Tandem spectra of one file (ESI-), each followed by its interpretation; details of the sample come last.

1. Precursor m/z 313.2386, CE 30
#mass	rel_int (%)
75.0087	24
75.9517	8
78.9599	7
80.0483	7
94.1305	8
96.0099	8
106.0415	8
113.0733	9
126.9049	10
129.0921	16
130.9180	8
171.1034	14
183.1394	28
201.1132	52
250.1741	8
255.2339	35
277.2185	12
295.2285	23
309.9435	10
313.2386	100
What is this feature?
Probably FA 18:1;O2, C18H34O4, as [M-H]-. tR 2 s.
Annotated peaks: 75.0087 C2H3O3-; 106.0415 C7H6O-•; 129.0921 C7H13O2-; 171.1034 C9H15O3-; 183.1394 C11H19O2-; 201.1132 C10H17O4-; 255.2339 C16H31O2-; 277.2185 C18H29O2-; 295.2285 C18H31O3-; 313.2386 C18H33O4- (precursor)

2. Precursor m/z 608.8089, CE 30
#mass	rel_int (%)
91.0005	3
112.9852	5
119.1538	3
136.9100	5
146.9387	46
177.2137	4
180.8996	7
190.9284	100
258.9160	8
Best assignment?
Likely inorganic or metal-containing ion. tR 5 s.

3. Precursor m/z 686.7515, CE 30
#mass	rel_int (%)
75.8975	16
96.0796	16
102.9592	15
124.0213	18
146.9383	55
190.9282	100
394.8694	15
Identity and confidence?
Likely inorganic or metal-containing ion. tR 7 s.

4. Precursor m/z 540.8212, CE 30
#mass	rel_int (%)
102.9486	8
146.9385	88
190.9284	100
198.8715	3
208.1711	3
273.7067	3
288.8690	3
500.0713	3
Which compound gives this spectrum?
Likely inorganic or metal-containing ion. This scan alone may not settle the call. tR 4 s.

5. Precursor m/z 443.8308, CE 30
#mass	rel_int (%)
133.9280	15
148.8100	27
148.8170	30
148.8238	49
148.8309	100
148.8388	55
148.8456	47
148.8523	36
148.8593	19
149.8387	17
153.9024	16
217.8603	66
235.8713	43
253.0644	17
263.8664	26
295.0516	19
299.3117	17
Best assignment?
Likely inorganic or metal-containing ion. tR 8 s.

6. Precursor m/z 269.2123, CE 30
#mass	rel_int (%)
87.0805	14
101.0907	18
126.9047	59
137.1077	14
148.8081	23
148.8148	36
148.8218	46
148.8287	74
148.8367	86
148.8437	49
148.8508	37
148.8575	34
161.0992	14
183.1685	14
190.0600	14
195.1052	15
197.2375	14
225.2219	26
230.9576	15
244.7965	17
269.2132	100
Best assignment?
Composition C16H29O3-; not identified further. This scan alone may not settle the call. Much of the strong signal is not assigned to this ion. tR 7 s.

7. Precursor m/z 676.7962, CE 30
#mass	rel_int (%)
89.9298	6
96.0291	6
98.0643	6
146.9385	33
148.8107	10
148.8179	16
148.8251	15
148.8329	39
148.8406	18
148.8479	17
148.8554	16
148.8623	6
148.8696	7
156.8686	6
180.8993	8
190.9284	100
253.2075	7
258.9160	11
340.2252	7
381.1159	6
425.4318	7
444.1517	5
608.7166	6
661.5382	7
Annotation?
Likely inorganic or metal-containing ion. tR 5 s.

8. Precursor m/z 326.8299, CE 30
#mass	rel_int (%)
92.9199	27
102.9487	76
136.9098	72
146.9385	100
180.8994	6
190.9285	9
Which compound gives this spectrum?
Likely inorganic or metal-containing ion. This scan alone may not settle the call. The spectrum may be mixed. tR 5 s.

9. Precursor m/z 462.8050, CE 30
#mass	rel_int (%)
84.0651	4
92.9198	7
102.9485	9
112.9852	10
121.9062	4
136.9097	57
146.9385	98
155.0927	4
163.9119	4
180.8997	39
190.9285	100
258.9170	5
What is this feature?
Likely inorganic or metal-containing ion. The spectrum may be mixed. tR 6 s.

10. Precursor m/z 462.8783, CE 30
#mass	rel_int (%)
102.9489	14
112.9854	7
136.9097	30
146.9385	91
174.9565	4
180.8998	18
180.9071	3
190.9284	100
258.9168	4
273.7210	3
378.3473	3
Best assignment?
Likely inorganic or metal-containing ion. tR 8 s.

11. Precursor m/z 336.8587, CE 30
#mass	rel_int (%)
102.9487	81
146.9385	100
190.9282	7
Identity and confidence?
Likely inorganic or metal-containing ion. tR 4 s.

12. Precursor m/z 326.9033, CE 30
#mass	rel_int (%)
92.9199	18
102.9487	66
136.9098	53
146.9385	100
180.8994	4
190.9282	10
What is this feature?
Likely inorganic or metal-containing ion. tR 3 s.

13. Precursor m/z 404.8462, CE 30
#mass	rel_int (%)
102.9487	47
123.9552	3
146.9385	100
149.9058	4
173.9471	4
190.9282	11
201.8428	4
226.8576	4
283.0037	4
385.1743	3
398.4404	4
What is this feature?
Likely inorganic or metal-containing ion. tR 5 s.

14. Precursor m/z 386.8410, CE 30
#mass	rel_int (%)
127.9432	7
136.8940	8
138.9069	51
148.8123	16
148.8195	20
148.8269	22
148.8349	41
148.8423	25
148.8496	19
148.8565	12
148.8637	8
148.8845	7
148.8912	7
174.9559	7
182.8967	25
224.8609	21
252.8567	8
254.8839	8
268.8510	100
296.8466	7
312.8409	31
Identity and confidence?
Likely inorganic or metal-containing ion. tR 6 s.

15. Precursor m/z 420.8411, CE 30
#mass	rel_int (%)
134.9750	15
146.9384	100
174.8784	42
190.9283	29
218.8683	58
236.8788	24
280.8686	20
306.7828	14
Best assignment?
Likely inorganic or metal-containing ion. tR 6 s.

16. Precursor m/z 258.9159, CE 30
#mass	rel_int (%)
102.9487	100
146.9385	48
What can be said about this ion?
Likely inorganic or metal-containing ion. tR 4 s.

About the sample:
Species: Helicoverpa armigera
Mass spectrometer: Thermo Fusion Tribrid Orbitrap
Study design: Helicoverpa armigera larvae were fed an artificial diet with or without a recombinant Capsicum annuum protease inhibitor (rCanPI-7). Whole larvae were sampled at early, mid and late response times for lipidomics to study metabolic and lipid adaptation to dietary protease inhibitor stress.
This injection: method: negative mode; treatment: artificial diet with rCanPI-7 protease inhibitor; time: late response (48 h); material: whole larvae; medium: artificial diet
Project: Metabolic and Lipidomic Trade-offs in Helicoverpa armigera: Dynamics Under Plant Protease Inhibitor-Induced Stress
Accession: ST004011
